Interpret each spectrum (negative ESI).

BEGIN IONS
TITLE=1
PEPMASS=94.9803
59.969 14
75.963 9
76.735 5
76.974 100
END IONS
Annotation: Tentative composition CH3O3S-. This scan alone may not settle the call. Some main peaks are unassigned, so the spectrum may be mixed. The spectrum may be mixed. Eluted at 6.0 min.

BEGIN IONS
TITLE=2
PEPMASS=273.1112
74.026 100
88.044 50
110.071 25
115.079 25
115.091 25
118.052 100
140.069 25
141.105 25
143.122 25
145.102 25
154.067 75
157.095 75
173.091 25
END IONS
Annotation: By mass alone: 145.102 C11H13-, 74.026 C2H4NO2-. Often a marker: 74.026 (glycinate); isomers are possible. Eluted at 5.9 min.

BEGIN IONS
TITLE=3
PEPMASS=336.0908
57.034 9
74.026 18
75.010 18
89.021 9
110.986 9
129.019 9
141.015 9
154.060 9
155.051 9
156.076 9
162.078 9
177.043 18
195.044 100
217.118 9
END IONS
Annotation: Tentative composition C10H17F3NO8-. Another ion of the same compound would help confirm this. Some main peaks are unassigned, so the spectrum may be mixed. Eluted at 6.0 min.

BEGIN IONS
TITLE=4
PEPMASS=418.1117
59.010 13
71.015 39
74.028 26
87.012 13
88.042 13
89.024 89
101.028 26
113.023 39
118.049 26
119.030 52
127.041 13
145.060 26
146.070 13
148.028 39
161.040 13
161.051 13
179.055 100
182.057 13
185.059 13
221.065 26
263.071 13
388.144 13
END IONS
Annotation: Tentatively Gal.beta.1-4GlcNAc, CC(=O)NC1C(O)OC(CO)C(OC2OC(CO)C(O)C(O)C2O)C1O or a related isomer (C14H25NO11, [M+Cl]-). Eluted at 6.0 min.
Chance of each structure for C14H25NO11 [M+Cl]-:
  Gal.beta.1-4GlcNAc, CC(=O)NC1C(O)OC(CO)C(OC2OC(CO)C(O)C(O)C2O)C1O 0.55
  Glycan Lacto-N-biose, CC(=O)NC1C(O)OC(CO)C(O)C1OC1OC(CO)C(O)C(O)C1O 0.08
  beta-Galp-(1->6)-GlcNAcp, CC(=O)NC1C(O)OC(COC2OC(CO)C(O)C(O)C2O)C(O)C1O 0.06
  CC(=O)NC1C(O)OC(CO)C(OC2(CO)OC(CO)C(O)C2O)C1O 0.04
  CC(=O)C1(O)OC(CO)C(OC2OC(CO)C(O)C(O)C2O)C(O)C1N 0.04
  not listed 0.23
Peak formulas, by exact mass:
  88.042 C3H6NO2-
  89.024 C3H5O3-
  113.023 C5H5O3-
  179.055 C6H11O6-
  221.065 C8H13O7-
  263.071 C11H16ClO5-

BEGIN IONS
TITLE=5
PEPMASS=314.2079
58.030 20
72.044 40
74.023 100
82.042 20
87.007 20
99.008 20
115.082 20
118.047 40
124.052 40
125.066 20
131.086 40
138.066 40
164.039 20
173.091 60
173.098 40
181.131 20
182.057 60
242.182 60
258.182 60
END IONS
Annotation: By mass alone: 131.086 C10H11-, 99.008 C4H3O3-, 74.023 C2H4NO2-, 72.044 C3H6NO-, 58.030 C2H4NO-. Often a marker: 74.023 (glycinate); isomers are possible. The spectrum may be mixed. Eluted at 5.9 min.

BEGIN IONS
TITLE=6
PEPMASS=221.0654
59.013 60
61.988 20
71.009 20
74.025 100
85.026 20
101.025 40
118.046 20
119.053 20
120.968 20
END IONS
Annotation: Tentative composition C8H13O7-. This scan alone may not settle the call. Some main peaks are unassigned, so the spectrum may be mixed. Eluted at 6.0 min.

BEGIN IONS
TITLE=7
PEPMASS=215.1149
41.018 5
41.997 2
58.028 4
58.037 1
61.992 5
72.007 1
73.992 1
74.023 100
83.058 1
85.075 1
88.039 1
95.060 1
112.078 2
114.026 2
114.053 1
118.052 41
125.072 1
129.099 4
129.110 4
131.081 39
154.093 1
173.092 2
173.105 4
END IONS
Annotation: By mass alone: 131.081 C5H11N2O2-, 74.023 C2H4NO2-. Often a marker: 74.023 (glycinate); isomers are possible. Ranked ion formulas (unconfirmed): C8H15N4O3- (score 0.38, explains 71%). The spectrum may be mixed. Eluted at 5.9 min.

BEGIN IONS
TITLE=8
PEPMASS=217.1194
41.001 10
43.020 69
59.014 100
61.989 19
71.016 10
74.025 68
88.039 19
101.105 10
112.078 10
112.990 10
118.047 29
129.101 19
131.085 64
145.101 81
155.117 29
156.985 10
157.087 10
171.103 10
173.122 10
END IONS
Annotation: Tentative composition C9H17N2O4-. Eluted at 5.9 min.
Peak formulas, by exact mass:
  43.020 C2H3O-
  59.014 C2H3O2-
  74.025 C2H4NO2-
  112.078 C6H10NO-
  157.087 C8H13O3- (loss of CH4N2O)

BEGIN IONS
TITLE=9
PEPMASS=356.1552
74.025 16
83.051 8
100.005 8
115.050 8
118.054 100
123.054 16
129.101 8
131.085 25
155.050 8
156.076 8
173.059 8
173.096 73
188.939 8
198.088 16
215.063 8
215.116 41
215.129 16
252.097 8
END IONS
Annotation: By mass alone: 115.050 C4H7N2O2-, 100.005 C3H2NO3-, 83.051 C5H7O-, 74.025 C2H4NO2-. Often a marker: 74.025 (glycinate); isomers are possible. Eluted at 5.9 min.

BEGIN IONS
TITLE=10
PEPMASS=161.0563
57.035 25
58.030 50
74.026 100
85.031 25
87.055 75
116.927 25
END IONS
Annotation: Ion C5H9N2O4-, likely [M-H]- of C5H10N2O4; structure open. Class: Carboxylic acids and derivatives. Eluted at 5.9 min.
Chance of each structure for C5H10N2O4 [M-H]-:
  Serylglycine, NC(CO)C(=O)NCC(=O)O 0.28
  Glycyl-serine, NCC(=O)NC(CO)C(=O)O 0.11
  not listed 0.61
Peak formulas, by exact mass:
  57.035 C3H5O-
  58.030 C2H4NO-
  74.026 C2H4NO2- (loss of C3H5NO2)
  87.055 C3H7N2O- (loss of C2H2O3)

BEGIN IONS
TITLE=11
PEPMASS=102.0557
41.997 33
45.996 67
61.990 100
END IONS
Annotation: Tentative composition C4H8NO2-. Some main peaks are unassigned, so the spectrum may be mixed. Eluted at 6.0 min.

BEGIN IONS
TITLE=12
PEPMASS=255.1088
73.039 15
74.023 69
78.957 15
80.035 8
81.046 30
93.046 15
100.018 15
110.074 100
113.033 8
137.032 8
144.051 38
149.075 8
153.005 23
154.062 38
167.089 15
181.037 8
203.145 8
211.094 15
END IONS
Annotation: Ion C10H15N4O4-, likely [M-H]- of C10H16N4O4; structure open. Eluted at 5.9 min.
Chance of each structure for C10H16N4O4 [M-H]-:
  Thr-His, CC(O)C(N)C(=O)NC(Cc1cnc[nH]1)C(=O)O 0.34
  NCC(O)CC(=O)NC(Cc1cnc[nH]1)C(=O)O (in silico) 0.03
  not listed 0.63
Peak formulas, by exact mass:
  80.035 CH6NO3-
  81.046 C4H5N2-
  93.046 C5H5N2-
  153.005 C4HN4O3-
  154.062 C6H8N3O2-
  181.037 C6H5N4O3- (loss of C4H10O)

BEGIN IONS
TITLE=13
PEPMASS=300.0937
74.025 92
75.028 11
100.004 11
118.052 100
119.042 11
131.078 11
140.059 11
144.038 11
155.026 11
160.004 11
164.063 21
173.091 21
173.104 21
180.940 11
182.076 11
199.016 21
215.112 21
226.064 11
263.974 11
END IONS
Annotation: By mass alone: 100.004 C3H2NO3-, 74.025 C2H4NO2-. Often a marker: 74.025 (glycinate); isomers are possible. Eluted at 6.0 min.

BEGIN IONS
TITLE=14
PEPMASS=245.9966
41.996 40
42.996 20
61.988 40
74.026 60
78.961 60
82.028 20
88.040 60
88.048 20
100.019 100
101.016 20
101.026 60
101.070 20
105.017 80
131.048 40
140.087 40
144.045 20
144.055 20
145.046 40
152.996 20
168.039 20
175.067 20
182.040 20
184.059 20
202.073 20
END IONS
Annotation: No annotation. Eluted at 5.9 min.

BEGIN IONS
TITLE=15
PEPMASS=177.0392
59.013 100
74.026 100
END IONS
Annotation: Tentative composition C6H9O6-. Eluted at 6.0 min.
Peak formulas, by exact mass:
  59.013 C2H3O2-

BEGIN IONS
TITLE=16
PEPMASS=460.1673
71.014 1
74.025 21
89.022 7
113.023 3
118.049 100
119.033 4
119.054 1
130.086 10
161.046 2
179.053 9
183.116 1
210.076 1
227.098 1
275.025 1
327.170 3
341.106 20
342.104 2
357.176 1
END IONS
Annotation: By mass alone: 74.025 C2H4NO2-. Often a marker: 74.025 (glycinate); isomers are possible. Eluted at 5.9 min.

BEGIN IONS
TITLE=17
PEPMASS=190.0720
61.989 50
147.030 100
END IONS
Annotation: Tentative composition C7H12NO5-. This scan alone may not settle the call. Eluted at 6.0 min.
Peak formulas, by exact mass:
  147.030 C5H7O5- (loss of C2H5N)

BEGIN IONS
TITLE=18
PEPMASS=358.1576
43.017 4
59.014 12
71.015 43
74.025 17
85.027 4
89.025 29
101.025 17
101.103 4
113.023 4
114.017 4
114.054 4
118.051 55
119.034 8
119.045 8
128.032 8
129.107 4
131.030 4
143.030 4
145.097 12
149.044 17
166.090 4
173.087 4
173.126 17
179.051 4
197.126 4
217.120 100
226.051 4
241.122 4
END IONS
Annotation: By mass alone: 145.097 C6H13N2O2-, 118.051 C4H8NO3-, 101.025 C4H5O3-, 74.025 C2H4NO2-, 59.014 C2H3O2-. Often a marker: 74.025 (glycinate); isomers are possible. Eluted at 5.9 min.

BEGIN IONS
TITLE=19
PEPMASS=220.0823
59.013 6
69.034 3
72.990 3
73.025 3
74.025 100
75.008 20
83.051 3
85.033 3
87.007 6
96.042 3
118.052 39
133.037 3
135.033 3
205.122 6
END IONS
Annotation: Ion C8H14NO6-, likely [M-H]- of C8H15NO6; structure open. Eluted at 6.0 min.
Peak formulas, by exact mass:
  59.013 C2H3O2-
  74.025 C2H4NO2-
  75.008 C2H3O3-

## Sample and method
Source: Homo sapiens
MS platform: ABI Sciex 6600 TripleTOF
Preparation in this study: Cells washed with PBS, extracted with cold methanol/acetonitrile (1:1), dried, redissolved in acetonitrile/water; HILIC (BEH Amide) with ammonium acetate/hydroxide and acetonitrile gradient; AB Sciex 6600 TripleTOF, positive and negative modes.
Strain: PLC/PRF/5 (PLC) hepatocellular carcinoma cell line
Material: Cultured cells
Genotype: wild type
This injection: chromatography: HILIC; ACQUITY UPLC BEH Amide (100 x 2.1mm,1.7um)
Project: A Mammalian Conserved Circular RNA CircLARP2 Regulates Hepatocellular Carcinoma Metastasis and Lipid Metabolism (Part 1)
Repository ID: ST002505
